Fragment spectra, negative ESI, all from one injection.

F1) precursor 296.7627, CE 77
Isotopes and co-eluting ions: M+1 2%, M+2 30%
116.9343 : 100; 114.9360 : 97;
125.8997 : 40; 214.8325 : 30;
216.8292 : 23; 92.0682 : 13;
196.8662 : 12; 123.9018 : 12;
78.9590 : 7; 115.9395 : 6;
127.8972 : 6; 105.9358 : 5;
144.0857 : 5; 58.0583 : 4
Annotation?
Reads as inorganic or metal-containing ion. Retention 1270 s.

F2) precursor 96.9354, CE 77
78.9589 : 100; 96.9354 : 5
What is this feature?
Reads as inorganic or metal-containing ion. The spectrum may be mixed. Retention 1272 s.

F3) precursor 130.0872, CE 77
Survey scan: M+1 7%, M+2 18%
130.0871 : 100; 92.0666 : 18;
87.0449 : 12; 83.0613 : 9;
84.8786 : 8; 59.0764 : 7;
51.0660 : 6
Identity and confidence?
Likely formula C6H13NO2 ([M-H]-, ion C6H12NO2-). Retention 1273 s.

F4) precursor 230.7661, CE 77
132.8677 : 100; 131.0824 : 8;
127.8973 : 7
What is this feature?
Reads as inorganic or metal-containing ion. Retention 1273 s.

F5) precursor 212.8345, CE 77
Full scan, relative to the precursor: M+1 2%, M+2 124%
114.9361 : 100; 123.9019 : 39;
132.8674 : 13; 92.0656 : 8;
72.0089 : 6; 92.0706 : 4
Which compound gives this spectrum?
Reads as inorganic or metal-containing ion. Retention 1273 s.

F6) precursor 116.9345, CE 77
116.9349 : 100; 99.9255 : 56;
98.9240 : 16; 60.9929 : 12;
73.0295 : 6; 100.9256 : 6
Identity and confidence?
Reads as inorganic or metal-containing ion. The spectrum may be mixed. Retention 1276 s.

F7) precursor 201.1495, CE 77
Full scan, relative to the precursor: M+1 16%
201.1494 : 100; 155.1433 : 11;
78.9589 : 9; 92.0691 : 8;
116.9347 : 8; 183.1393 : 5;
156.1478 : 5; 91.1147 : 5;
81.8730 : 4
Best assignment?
The ion is C11H21O3-. Retention 1276 s.

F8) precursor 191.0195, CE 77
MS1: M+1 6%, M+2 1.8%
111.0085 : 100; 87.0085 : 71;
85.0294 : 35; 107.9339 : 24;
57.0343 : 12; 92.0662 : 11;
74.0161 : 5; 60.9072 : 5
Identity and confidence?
Tentatively Citric acid, O=C(O)CC(O)(CC(=O)O)C(=O)O or a related isomer (C6H8O7, [M-H]-). Retention 1279 s.
Peak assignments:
- 111.0085 = C5H3O3- (CH4O4 lost)
- 87.0085 = C3H3O3-
- 85.0294 = C4H5O2-
- 57.0343 = C3H5O-
Chance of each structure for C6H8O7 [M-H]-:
- Citric acid, O=C(O)CC(O)(CC(=O)O)C(=O)O, p=0.34
- 2-(dioxiran-3-ylmethyl)-2-hydroxybutanedioic acid, O=C(O)CC(O)(CC1OO1)C(=O)O, p=0.07
- 2-[(3R)-3,5,5-trihydroxy-2-oxooxolan-3-yl]acetic acid, O=C(O)CC1(O)CC(O)(O)OC1=O, p=0.05
- something else, p=0.54

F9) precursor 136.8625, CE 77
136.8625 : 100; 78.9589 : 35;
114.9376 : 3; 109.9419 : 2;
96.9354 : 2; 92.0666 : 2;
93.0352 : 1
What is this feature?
Reads as inorganic or metal-containing ion. Retention 1282 s.

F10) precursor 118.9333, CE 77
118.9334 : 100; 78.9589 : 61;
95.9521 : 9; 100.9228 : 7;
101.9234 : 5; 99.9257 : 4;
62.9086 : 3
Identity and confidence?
Reads as inorganic or metal-containing ion. The spectrum may be mixed. Retention 1282 s.

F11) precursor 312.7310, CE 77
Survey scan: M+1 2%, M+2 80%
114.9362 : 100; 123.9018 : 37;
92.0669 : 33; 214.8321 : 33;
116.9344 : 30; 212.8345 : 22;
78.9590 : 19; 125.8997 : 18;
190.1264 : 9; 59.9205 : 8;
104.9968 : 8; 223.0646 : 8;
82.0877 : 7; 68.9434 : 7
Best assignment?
Reads as inorganic or metal-containing ion. Retention 1283 s.

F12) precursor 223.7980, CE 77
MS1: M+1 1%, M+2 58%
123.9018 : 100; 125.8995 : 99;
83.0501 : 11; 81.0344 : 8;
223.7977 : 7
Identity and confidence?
No formula scored well. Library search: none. Retention 1292 s.

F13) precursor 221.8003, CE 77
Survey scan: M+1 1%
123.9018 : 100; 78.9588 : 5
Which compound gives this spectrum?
Reads as inorganic or metal-containing ion. Retention 1292 s.

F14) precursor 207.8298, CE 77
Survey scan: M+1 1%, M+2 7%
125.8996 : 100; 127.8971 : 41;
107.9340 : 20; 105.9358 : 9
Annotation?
Reads as inorganic or metal-containing ion. Retention 1294 s.

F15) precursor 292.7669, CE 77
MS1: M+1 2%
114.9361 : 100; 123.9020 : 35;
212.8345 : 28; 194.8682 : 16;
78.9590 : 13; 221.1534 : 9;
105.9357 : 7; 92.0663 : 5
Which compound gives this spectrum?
Reads as inorganic or metal-containing ion. Retention 1295 s.

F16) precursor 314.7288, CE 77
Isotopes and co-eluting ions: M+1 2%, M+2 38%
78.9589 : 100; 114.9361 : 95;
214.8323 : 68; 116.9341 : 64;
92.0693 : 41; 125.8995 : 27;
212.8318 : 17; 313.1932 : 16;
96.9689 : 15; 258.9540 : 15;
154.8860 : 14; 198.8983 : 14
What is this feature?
Reads as inorganic or metal-containing ion. Retention 1296 s.

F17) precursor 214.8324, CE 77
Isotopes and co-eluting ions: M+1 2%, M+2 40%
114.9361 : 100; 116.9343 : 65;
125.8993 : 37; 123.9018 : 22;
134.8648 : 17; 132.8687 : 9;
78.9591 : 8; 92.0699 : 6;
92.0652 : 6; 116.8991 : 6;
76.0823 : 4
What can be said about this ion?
Reads as inorganic or metal-containing ion. Retention 1298 s.

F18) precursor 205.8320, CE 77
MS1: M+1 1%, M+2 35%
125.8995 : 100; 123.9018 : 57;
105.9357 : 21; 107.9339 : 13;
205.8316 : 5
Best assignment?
Reads as inorganic or metal-containing ion. Retention 1300 s.

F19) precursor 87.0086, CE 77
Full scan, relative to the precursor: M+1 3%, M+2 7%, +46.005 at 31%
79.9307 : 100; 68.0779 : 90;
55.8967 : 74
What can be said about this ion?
Best ion formula, uncertain: C3H3O3-. Much of the strong signal is not assigned to this ion. Retention 1301 s.

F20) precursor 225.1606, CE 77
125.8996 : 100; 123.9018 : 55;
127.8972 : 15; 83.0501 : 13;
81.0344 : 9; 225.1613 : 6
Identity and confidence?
No formula scored well. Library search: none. The spectrum may be mixed. Retention 1301 s.

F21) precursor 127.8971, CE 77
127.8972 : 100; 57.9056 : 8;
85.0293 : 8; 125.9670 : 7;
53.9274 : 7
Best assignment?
Reads as inorganic or metal-containing ion. Retention 1304 s.

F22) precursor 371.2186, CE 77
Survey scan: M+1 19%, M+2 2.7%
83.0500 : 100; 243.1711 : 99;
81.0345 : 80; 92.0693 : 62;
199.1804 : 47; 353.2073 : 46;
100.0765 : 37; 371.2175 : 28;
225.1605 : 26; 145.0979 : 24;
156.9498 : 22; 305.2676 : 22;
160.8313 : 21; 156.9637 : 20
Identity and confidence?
Tentatively O=C(O)CCCCC(=O)NCCCCCCNC(=O)CCCCC(=O)O or a related isomer (C18H32N2O6, [M-H]-). Retention 1305 s.
Peak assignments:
- 371.2175 = precursor
- 353.2073 = C18H29N2O5- (H2O lost)
- 243.1711 = C12H23N2O3-
- 225.1605 = C12H21N2O2-
- 199.1804 = C11H23N2O-
- 145.0979 = C6H13N2O2-
- 100.0765 = C5H10NO-
- 83.0500 = C5H7O-
- 81.0345 = C5H5O-
Chance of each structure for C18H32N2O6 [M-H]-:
- O=C(O)CCCCC(=O)NCCCCCCNC(=O)CCCCC(=O)O, p=0.45
- something else, p=0.55

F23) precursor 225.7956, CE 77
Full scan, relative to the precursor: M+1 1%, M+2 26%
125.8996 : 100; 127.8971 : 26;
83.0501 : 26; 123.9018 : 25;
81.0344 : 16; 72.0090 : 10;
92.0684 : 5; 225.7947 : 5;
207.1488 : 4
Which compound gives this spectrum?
No formula scored well. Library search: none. Retention 1308 s.

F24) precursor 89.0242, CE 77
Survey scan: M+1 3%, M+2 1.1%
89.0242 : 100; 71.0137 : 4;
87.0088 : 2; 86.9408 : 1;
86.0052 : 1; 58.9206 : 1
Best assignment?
Tentatively Dihydroxyacetone, O=C(CO)CO or a related isomer (C3H6O3, [M-H]-). Retention 1310 s.

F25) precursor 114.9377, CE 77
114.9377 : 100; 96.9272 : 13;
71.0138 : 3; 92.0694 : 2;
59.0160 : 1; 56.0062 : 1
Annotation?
Precursor loses H2O to 96.9272. No formula scored well. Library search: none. The spectrum may be mixed. Retention 1310 s.

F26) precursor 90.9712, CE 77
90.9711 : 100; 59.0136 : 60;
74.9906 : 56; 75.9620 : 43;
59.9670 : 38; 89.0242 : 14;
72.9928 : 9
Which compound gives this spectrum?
No formula scored well. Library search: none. Retention 1310 s.

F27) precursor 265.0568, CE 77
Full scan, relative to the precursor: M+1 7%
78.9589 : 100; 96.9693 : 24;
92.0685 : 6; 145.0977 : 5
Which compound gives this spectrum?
Reads as inorganic or metal-containing ion. Retention 1311 s.

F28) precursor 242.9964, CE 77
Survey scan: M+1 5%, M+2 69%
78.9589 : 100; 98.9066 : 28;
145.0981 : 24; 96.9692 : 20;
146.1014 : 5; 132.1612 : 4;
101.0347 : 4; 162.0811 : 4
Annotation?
Reads as inorganic or metal-containing ion. Retention 1311 s.

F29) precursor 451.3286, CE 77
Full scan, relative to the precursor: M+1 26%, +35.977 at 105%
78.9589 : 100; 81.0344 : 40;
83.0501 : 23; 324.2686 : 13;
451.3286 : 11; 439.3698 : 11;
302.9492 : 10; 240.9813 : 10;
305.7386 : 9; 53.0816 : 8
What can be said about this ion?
No formula scored well. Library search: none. Retention 1312 s.

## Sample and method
MS platform: Thermo Q Exactive Orbitrap
Preparation in this study: Cells quenched with liquid nitrogen, extracted with ice-cold methanol by freeze/thaw cycles, dried and resuspended. ZIC-pHILIC HILIC on Dionex 3000 with Q Exactive Orbitrap, positive/negative polarity switching, full scan.
Run type: pooled QC
Method: MS/MS negative mode
Sample metadata: chromatography: HILIC; SeQuant ZIC-pHILIC (150 x 4.2 mm, 5 um); material: Cultured cells
Project: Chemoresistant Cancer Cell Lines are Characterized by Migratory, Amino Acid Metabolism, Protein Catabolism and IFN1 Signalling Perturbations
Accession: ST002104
